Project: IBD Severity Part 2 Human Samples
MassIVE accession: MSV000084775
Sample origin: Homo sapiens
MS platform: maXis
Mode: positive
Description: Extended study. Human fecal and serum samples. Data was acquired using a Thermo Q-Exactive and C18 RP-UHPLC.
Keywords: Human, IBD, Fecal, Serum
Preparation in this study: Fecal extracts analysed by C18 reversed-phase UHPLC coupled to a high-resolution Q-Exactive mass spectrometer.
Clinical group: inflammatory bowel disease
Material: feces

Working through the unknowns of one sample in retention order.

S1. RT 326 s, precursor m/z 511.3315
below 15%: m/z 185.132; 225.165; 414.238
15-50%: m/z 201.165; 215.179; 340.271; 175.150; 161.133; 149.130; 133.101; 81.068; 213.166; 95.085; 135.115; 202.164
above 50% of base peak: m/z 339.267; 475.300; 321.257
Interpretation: Ion formula probably C29H43N4O4+.
Structure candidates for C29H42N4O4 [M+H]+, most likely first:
15% CC(CCC(=O)On1nnc2cccnc21)C1CCC2C3CCC4CC(O)CCC4(C)C3CC(O)C12C
85% none of these

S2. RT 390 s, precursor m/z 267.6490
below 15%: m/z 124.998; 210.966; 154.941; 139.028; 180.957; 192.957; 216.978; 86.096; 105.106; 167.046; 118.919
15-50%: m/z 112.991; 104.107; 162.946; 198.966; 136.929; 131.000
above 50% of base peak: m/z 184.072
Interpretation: No annotation.

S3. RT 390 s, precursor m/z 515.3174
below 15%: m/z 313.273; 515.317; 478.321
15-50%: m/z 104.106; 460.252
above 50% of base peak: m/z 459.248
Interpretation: Precursor loses C4H8 to 459.248. Fragments with one fitting formula: 104.106 C5H14NO+. Candidate ion formulas, none certain: C29H43N2O6+ (83% of fragment height).
